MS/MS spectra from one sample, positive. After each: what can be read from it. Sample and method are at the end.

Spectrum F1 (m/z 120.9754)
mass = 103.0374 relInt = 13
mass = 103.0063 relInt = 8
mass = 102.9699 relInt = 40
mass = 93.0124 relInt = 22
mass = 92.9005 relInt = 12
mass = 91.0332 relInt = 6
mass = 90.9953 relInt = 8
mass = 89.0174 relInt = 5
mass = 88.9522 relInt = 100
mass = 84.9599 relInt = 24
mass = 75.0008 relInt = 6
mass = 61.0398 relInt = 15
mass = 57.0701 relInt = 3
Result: Likely inorganic or metal-containing ion. Eluted at 6.6 min.

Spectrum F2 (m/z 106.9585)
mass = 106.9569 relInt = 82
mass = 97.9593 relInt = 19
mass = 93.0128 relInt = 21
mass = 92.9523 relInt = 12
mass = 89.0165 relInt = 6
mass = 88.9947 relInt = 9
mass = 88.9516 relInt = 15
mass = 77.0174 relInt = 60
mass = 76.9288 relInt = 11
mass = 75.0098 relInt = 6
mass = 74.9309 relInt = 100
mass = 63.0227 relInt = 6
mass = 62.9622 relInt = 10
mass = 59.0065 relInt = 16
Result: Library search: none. Formula: undetermined. Losses from the precursor: CH4O to 74.9309. Eluted at 6.9 min.

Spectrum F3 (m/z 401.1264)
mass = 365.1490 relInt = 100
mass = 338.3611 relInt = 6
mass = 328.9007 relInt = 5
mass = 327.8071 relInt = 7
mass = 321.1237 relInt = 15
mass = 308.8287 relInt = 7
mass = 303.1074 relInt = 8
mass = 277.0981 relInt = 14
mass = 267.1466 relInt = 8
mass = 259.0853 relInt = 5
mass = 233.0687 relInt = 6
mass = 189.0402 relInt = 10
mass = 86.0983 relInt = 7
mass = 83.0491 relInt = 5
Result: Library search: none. Formula: undetermined. Losses from the precursor: HCl to 365.1490. Eluted at 7.0 min.

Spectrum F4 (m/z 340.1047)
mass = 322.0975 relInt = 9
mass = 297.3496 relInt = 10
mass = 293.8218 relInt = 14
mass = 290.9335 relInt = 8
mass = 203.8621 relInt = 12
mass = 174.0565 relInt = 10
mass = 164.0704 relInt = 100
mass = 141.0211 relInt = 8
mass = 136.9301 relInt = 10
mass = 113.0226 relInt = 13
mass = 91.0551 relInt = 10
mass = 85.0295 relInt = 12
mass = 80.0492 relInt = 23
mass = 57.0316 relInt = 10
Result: C15H18NO8+; most likely C15H17NO8 as [M+H]+. No structure assigned. Eluted at 7.6 min.
Peaks:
  80.0492: C5H6N+
  91.0551: C7H7+
  113.0226: C5H5O3+
  164.0704: C9H10NO2+ loss of C6H8O6

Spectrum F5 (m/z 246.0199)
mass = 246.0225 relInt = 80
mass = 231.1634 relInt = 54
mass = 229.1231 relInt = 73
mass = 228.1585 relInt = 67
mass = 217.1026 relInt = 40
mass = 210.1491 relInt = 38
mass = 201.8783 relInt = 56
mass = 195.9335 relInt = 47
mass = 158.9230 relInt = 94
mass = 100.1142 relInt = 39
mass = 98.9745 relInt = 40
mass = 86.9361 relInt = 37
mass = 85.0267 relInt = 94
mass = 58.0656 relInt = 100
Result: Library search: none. Formula: undetermined. Eluted at 7.8 min.

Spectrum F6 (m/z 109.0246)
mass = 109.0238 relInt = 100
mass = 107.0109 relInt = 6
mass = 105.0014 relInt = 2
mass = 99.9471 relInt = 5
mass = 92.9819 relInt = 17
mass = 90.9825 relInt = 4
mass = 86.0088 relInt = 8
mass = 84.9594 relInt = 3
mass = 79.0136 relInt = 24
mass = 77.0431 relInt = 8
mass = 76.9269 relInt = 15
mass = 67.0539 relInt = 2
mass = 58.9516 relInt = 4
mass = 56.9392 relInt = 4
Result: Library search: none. Formula: undetermined. Losses from the precursor: CH2O to 79.0136. Eluted at 7.9 min.

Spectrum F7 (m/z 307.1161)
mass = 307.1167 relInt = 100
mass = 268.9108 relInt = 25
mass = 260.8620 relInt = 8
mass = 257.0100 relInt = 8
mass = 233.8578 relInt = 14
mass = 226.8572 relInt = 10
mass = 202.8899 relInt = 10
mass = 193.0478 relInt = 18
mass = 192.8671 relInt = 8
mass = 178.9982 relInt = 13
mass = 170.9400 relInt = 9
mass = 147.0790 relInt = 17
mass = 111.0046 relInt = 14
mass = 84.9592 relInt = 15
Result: Ion formula probably C14H20NaO6+. Eluted at 9.3 min.

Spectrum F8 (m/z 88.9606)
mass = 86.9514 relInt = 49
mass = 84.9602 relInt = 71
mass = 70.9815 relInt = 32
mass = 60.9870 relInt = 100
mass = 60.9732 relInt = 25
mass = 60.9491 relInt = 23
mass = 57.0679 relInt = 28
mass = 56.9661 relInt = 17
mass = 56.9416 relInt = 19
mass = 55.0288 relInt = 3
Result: Likely inorganic or metal-containing ion. Eluted at 9.4 min.

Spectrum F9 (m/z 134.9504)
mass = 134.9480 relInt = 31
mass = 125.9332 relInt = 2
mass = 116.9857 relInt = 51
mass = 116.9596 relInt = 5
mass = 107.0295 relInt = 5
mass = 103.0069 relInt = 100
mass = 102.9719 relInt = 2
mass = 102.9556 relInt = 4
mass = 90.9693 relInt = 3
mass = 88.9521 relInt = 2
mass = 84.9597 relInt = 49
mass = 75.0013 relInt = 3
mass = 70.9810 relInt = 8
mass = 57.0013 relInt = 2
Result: Likely inorganic or metal-containing ion. Eluted at 9.8 min.

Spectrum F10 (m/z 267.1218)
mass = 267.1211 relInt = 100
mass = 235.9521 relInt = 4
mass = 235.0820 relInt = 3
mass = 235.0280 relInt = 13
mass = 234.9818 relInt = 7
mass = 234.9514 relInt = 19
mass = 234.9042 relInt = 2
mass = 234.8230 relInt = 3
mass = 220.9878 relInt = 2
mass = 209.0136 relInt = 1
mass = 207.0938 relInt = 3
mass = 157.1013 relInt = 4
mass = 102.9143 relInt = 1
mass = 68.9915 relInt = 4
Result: Ion formula probably C12H20NaO5+. Another ion of the same compound would help confirm this. Eluted at 10.2 min.

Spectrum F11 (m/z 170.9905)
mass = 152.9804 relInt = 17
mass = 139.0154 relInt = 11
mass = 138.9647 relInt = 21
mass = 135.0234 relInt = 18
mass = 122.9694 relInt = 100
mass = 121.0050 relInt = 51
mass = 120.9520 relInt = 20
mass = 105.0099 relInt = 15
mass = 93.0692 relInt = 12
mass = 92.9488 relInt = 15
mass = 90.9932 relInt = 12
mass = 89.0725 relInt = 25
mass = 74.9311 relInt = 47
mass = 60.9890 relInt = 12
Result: Likely inorganic or metal-containing ion. Eluted at 10.3 min.

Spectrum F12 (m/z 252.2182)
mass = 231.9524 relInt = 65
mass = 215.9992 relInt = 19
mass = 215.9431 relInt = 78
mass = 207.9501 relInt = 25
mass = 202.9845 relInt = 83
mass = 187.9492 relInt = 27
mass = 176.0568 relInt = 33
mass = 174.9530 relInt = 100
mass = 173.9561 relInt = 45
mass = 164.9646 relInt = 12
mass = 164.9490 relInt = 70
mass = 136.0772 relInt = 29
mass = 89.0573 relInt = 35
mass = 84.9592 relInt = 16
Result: Ion formula probably C12H30NO4+. Another ion of the same compound would help confirm this. Some main peaks are unassigned, so the spectrum may be mixed. Eluted at 10.5 min.

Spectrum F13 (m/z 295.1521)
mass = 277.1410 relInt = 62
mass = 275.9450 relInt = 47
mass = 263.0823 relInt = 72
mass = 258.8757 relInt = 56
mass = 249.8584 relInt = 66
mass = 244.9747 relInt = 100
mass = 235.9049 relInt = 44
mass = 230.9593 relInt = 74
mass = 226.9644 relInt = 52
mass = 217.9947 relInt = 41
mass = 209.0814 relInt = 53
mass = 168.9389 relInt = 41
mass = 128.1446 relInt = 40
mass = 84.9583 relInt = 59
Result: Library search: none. Formula: undetermined. Losses from the precursor: H2O to 277.1410. Eluted at 10.7 min.

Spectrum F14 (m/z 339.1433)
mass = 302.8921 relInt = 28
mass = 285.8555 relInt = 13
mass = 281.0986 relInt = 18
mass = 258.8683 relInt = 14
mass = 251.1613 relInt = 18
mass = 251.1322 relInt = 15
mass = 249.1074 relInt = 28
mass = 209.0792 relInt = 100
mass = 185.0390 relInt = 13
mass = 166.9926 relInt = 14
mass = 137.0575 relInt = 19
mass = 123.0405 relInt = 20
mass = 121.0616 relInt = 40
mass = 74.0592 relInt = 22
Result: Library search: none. Formula: undetermined. Eluted at 10.8 min.

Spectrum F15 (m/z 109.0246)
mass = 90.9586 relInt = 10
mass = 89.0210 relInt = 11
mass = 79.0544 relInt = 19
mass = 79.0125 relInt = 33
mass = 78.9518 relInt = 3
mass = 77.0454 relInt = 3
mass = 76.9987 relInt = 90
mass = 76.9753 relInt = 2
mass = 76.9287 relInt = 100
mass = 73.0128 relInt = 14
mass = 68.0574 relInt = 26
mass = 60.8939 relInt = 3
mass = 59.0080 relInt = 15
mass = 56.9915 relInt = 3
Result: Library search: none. Formula: undetermined. Losses from the precursor: CH2O to 79.0125, CH4O to 76.9987. Eluted at 10.8 min.

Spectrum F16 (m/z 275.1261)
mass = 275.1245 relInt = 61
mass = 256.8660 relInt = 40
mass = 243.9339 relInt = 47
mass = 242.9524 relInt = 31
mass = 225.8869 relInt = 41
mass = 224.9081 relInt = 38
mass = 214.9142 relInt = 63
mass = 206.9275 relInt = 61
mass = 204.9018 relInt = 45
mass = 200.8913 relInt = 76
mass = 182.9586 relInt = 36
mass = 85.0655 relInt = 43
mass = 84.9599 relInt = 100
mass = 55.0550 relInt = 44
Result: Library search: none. Formula: undetermined. Eluted at 10.8 min.

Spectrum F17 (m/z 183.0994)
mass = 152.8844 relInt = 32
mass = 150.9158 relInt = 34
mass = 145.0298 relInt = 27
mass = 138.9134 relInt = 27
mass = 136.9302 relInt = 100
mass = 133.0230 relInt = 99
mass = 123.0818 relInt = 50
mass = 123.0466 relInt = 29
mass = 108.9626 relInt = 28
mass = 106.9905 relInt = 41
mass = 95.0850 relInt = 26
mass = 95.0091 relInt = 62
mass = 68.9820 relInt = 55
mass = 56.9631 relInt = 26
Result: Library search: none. Formula: undetermined. Eluted at 11.3 min.

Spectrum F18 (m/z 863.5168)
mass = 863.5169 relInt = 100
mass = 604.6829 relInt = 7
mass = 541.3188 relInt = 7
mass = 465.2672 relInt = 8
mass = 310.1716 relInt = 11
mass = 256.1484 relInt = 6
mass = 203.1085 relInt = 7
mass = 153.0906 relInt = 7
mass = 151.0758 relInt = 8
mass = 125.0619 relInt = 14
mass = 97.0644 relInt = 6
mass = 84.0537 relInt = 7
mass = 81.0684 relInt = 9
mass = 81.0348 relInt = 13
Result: Ion formula probably C45H76NaO14+. Eluted at 11.4 min.

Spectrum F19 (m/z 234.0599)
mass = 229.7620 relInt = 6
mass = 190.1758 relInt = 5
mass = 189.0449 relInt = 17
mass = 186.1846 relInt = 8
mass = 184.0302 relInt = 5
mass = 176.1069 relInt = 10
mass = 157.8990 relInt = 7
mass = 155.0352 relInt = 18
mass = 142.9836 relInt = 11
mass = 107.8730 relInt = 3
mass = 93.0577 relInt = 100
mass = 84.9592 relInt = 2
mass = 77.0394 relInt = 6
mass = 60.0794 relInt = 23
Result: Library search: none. Candidate ion formulas, none certain: C12H12NO2S+ 0.11. Eluted at 11.6 min.

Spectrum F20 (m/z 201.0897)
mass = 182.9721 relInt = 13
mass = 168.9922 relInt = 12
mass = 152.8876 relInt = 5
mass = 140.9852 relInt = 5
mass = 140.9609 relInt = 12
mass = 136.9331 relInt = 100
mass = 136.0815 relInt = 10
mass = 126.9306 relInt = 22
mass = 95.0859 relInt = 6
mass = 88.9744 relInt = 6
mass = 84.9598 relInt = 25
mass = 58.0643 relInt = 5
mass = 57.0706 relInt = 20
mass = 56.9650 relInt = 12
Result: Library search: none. Formula: undetermined. Eluted at 11.7 min.

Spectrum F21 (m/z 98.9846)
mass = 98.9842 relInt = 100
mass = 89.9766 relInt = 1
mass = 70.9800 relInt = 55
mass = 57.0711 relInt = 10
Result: Likely inorganic or metal-containing ion. Eluted at 11.7 min.

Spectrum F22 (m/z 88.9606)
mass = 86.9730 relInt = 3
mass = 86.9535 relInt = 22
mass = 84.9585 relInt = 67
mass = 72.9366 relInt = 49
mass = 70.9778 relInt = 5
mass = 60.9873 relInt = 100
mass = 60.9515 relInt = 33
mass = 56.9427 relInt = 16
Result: Likely inorganic or metal-containing ion. Eluted at 11.7 min.

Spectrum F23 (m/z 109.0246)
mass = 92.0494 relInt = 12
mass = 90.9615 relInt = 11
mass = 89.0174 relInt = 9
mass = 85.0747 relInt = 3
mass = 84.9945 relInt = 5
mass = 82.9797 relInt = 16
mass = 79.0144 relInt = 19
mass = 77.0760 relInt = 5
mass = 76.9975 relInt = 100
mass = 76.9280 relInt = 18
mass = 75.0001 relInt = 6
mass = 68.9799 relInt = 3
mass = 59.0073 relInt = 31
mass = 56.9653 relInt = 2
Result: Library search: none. Formula: undetermined. Losses from the precursor: CH2O to 79.0144, CH4O to 76.9975. Eluted at 12.1 min.

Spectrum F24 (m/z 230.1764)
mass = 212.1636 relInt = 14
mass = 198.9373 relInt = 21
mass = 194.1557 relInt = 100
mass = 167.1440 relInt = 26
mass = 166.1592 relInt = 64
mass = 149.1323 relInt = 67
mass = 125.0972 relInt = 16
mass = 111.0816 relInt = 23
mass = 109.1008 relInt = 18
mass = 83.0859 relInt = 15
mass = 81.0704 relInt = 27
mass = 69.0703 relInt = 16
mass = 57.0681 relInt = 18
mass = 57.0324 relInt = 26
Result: C12H24NO3+; most likely C12H23NO3 as [M+H]+. No structure assigned. This scan alone may not settle the call. Eluted at 12.3 min.
Peaks:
  69.0703: C5H9+ loss of C7H15NO3
  81.0704: C6H9+ loss of C6H15NO3
  83.0859: C6H11+ loss of C6H13NO3
  109.1008: C8H13+ loss of C4H11NO3
  149.1323: C11H17+ loss of CH7NO3
  166.1592: C11H20N+ loss of CH2O2 + H2O
  167.1440: C11H19O+ loss of CH5NO2
  212.1636: C12H22NO2+ loss of H2O

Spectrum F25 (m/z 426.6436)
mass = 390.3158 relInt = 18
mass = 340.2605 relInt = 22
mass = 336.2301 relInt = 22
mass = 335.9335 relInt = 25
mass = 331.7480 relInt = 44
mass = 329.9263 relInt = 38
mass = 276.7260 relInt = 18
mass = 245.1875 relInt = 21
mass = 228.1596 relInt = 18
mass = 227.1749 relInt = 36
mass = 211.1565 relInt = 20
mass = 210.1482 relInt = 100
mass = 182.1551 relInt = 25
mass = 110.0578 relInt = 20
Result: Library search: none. Formula: undetermined. Eluted at 12.4 min.

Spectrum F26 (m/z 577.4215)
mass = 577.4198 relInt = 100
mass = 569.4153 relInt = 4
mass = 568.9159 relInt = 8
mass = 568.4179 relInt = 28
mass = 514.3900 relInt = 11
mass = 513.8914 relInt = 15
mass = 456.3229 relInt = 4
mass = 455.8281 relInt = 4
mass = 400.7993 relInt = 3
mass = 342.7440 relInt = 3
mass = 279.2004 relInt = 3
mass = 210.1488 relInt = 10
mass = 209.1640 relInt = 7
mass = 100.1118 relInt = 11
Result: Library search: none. Formula: undetermined. Eluted at 12.5 min.

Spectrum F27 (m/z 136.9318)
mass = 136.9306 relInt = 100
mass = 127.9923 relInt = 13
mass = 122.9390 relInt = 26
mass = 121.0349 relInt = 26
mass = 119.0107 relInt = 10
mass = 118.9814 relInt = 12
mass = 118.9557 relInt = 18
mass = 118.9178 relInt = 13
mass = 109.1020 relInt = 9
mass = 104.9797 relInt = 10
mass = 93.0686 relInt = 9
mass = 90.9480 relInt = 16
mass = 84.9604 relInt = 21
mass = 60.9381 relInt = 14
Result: Likely inorganic or metal-containing ion. Eluted at 12.8 min.

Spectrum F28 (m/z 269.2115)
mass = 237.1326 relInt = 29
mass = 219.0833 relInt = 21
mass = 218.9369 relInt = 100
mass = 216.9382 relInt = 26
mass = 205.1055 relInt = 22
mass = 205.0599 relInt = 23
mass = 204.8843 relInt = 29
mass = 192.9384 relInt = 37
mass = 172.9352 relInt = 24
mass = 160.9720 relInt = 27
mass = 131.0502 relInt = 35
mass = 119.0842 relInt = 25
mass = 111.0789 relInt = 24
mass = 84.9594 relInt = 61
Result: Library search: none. Formula: undetermined. Eluted at 12.8 min.

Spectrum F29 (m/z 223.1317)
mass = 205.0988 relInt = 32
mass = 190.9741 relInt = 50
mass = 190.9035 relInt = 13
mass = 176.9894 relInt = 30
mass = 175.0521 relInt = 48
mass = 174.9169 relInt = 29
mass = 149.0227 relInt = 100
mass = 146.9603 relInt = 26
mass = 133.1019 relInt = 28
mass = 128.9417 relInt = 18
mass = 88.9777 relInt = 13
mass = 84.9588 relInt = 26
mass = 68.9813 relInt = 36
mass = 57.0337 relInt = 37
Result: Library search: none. Formula: undetermined. Eluted at 12.9 min.

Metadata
Species: Mus musculus
Mass spectrometer: 6545 Q-TOF LC/MS
Preparation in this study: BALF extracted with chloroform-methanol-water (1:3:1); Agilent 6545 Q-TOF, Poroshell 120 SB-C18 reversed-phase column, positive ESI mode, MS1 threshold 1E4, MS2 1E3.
Material: bronchoalveolar lavage fluid
Treatment: no ARDS, untreated
Extract: chloroform-methanol-water (1:3:1)
Latitude and longitude as deposited: 40.00 N, 83.02 W
Health: healthy
Title: Untargeted metabolomics of mice BALF (treatment of ARDS with EVs) (POS mode 1E4 1E3)
